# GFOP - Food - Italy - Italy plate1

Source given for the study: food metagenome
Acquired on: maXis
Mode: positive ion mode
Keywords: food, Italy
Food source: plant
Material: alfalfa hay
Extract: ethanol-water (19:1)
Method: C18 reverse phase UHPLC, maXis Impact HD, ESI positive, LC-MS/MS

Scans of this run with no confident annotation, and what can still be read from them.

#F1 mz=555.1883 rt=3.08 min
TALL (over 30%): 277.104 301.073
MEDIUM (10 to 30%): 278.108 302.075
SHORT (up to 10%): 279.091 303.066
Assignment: Candidate ion formulas, none certain: C26H35O11S+ (94% of fragment height). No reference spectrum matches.

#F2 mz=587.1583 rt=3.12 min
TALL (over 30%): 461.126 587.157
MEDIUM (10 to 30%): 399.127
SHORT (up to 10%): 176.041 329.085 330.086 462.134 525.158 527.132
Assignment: Tentatively Cc1occc(=O)c1OC1OC(COC(=O)CC(C)(O)CC(=O)O)C(O)C(O)C1OC1OCC(O)(CO)C1O or a related isomer (C23H32O16, [M+Na]+). Likely class: Saccharolipids.
Ranked candidates for C23H32O16 [M+Na]+: Cc1occc(=O)c1OC1OC(COC(=O)CC(C)(O)CC(=O)O)C(O)C(O)C1OC1OCC(O)(CO)C1O: 0.65; other: 0.35
Fragment ions: 587.157 precursor; 527.132 C21H28NaO14+ loss of C2H4O2; 462.134 C19H26O13+•; 461.126 C19H25O13+; 399.127 C18H23O10+; 329.085 C14H17O9+

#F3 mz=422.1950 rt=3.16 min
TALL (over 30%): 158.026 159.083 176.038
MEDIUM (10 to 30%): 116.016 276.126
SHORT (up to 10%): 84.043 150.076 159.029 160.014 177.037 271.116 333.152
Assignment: Ion C17H32N3O7S+, likely [M+H]+ of C17H31N3O7S; structure open.
Fragment ions: 271.116 C13H19O6+; 176.038 C6H10NO3S+; 159.083 C8H15OS+; 158.026 C6H8NO2S+; 150.076 C5H12NO4+; 116.016 C4H6NOS+

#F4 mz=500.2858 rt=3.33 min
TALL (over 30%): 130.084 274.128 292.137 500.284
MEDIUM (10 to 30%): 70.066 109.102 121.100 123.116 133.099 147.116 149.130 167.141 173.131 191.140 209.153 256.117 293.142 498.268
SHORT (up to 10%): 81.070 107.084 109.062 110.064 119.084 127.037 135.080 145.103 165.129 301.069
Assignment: Small ions: 173.131 C13H17+, 147.116 C11H15+, 135.080 C9H11O+, 123.116 C9H15+, 121.100 C9H13+, 81.070 C6H9+. Formula: undetermined. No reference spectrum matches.

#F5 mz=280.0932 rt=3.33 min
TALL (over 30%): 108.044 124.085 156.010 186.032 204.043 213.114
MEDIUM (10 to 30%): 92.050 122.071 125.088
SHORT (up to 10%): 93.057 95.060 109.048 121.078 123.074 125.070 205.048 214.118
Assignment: Small ions: 108.044 C6H6NO+, 95.060 C5H7N2+. Formula: undetermined. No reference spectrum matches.

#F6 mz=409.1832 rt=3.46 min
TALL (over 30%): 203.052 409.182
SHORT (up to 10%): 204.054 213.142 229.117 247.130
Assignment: Ion C19H30NaO8+, likely [M+Na]+ of C19H30O8; structure open.
Ranked candidates for C19H30O8 [M+Na]+: Citroside A, CC(=O)C=C=C1C(C)(C)CC(O)CC1(C)OC1OC(CO)C(O)C(O)C1O: 0.23; other: 0.77
Fragment ions: 409.182 precursor; 247.130 C13H20NaO3+; 203.052 C6H12NaO6+

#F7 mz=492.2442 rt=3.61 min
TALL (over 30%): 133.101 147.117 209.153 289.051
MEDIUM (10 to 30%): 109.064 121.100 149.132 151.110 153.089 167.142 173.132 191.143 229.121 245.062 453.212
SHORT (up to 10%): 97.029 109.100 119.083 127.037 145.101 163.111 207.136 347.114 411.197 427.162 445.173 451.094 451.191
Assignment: Ion C22H38NO11+, likely [M+NH4]+ of C22H34O11; structure open. This ion alone may not settle the call.
Fragment ions: 229.121 C15H17O2+; 209.153 C13H21O2+; 191.143 C13H19O+; 173.132 C13H17+; 167.142 C11H19O+; 163.111 C11H15O+; 153.089 C9H13O2+; 149.132 C11H17+; 147.117 C11H15+; 145.101 C11H13+; 133.101 C10H13+; 121.100 C9H13+; 109.100 C8H13+; 109.064 C7H9O+; 97.029 C5H5O2+

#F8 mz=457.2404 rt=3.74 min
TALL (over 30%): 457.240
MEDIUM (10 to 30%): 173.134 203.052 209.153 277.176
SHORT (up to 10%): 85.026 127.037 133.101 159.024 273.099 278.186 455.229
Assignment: Best ion formula, uncertain: C21H38NaO9+.
Fragment ions: 457.240 precursor; 277.176 C15H26NaO3+; 209.153 C13H21O2+; 203.052 C6H12NaO6+; 133.101 C10H13+; 85.026 C2H6NaO2+

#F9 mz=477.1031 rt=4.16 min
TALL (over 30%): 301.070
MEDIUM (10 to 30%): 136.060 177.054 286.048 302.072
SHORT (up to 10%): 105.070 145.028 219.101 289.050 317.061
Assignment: Tentatively Diosmetin 7-glucuronide, COc1ccc(-c2cc(=O)c3c(O)cc(OC4OC(C(=O)O)C(O)C(O)C4O)cc3o2)cc1O or a related isomer (C22H20O12, [M+H]+).
Fragment ions: 301.070 C16H13O6+; 219.101 C13H15O3+; 177.054 C10H9O3+; 145.028 C9H5O2+; 105.070 C8H9+

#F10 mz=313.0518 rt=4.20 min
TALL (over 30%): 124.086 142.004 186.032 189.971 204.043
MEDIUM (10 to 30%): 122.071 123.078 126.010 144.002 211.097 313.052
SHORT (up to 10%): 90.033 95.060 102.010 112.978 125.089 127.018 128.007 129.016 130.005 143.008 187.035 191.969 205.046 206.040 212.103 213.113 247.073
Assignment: [M+H]+ of C12H13ClN4O2S; best candidate, uncertain: Cc1cc(C)nc(NS(=O)(=O)c2ccc(N)c(Cl)c2)n1.
Ranked candidates for C12H13ClN4O2S [M+H]+: Cc1cc(C)nc(NS(=O)(=O)c2ccc(N)c(Cl)c2)n1: 0.65; Cc1cc(C)nc(NS(=O)(=O)c2ccc(N)cc2Cl)n1: 0.05; other: 0.30
Fragment ions: 313.052 precursor; 211.097 C12H11N4+; 204.043 C11H9ClN2+•; 189.971 C6H5ClNO2S+; 186.032 C6H8N3O2S+; 142.004 C6H5ClNO+; 126.010 C6H5ClN+; 124.086 C6H10N3+; 123.078 C6H9N3+•; 122.071 C6H8N3+; 102.010 C4H5ClN+; 95.060 C5H7N2+; 90.033 C6H4N+

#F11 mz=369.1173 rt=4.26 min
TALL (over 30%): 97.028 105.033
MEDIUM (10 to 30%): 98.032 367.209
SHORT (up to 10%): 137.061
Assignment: Best ion formula, uncertain: C17H21O9+.
Fragment ions: 105.033 C7H5O+; 97.028 C5H5O2+

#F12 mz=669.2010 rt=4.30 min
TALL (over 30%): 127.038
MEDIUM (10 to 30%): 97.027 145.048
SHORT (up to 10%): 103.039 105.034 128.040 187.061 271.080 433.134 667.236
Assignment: Ion C30H37O17+, likely [M+H]+ of C30H36O17; structure open.
Fragment ions: 145.048 C6H9O4+; 127.038 C6H7O3+; 105.034 C7H5O+; 97.027 C5H5O2+

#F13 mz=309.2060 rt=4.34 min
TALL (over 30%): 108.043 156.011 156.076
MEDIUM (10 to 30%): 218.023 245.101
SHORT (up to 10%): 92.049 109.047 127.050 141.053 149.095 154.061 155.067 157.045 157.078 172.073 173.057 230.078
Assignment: Small ions: 92.049 C6H6N+. Formula: undetermined. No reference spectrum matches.

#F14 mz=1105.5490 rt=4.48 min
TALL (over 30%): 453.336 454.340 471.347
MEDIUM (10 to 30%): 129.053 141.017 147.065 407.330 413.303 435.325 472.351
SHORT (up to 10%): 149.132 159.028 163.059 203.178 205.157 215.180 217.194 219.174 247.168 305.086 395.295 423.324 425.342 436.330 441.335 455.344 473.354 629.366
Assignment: Small ions: 149.132 C11H17+, 147.065 C6H11O4+. Formula: undetermined. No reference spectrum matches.

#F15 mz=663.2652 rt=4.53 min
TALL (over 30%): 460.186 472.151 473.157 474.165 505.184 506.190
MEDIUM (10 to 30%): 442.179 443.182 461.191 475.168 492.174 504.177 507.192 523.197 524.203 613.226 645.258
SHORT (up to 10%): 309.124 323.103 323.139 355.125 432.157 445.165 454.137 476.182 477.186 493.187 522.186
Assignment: Best ion formula, uncertain: C34H39N4O10+.
Fragment ions: 613.226 C33H33N4O8+ loss of CH6O2; 524.203 C32H30NO6+; 523.197 C32H29NO6+•; 506.190 C27H28N3O7+; 505.184 C29H29O8+; 504.177 C32H26NO5+; 492.174 C26H26N3O7+; 477.186 C23H29N2O9+; 476.182 C31H26NO4+; 474.165 C26H24N3O6+; 473.157 C28H25O7+; 472.151 C31H22NO4+; 454.137 C26H20N3O5+; 443.182 C28H27O5+

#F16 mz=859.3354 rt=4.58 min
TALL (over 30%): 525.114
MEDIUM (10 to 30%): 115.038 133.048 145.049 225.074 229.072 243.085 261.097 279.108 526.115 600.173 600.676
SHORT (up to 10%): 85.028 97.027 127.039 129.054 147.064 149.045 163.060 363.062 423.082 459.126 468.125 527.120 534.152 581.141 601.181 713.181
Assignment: Small ions: 129.054 C6H9O3+, 115.038 C5H7O3+, 85.028 C4H5O2+. Formula: undetermined. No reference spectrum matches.

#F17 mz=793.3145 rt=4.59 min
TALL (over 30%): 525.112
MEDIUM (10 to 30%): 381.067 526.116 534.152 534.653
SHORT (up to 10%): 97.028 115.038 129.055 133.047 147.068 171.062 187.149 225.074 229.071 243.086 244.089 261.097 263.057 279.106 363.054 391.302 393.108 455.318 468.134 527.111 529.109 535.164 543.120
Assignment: Small ions: 115.038 C5H7O3+, 97.028 C5H5O2+. Formula: undetermined. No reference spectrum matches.

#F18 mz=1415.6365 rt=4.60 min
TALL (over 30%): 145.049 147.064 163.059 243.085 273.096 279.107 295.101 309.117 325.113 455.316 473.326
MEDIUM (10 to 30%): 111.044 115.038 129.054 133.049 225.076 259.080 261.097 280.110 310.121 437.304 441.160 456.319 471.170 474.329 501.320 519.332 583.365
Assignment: Small ions: 163.059 C6H11O5+, 115.038 C5H7O3+, 111.044 C6H7O2+. Formula: undetermined. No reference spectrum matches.

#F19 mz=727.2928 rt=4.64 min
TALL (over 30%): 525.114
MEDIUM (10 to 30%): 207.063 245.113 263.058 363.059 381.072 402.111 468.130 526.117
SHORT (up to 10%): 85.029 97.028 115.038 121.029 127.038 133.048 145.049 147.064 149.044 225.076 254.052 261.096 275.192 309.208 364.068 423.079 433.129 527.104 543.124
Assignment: Small ions: 115.038 C5H7O3+, 97.028 C5H5O2+. Formula: undetermined. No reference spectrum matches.
